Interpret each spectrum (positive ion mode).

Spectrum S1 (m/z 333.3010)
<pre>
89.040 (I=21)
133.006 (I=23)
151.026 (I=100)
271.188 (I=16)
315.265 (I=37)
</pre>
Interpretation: Composition C19H41O4+; not identified further. A better scan would help confirm this. Much of the strong signal is not assigned to this ion. Elutes at 529 s.

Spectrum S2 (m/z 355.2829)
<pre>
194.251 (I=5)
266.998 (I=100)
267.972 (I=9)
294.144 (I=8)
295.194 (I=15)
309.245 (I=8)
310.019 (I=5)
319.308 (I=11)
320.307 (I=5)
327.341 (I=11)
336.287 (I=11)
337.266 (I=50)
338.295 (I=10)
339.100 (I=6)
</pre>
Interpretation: Composition C19H40NaO4+; not identified further. Another ion of the same compound would help confirm this. Much of the strong signal is not assigned to this ion. Elutes at 531 s.

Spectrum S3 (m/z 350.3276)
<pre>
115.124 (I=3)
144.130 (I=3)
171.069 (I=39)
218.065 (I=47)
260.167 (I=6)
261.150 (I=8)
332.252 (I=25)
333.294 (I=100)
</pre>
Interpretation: Tentative composition C19H44NO4+. Another ion of the same compound would help confirm this. Much of the strong signal is not assigned to this ion. Elutes at 529 s.

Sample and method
Sample origin: Homo sapiens
Mass spectrometer: LTQ Orbitrap Velos
Preparation in this study: Bligh-Dyer chloroform/methanol/water extraction with internal standards; reverse-phase CSH C18 LC-MS/MS on Velos Orbitrap, positive mode, 34 min gradient.
Time: 24 h
Treatment: mock infection
Material: cells
Strain: HEK293T-ACE2
Title: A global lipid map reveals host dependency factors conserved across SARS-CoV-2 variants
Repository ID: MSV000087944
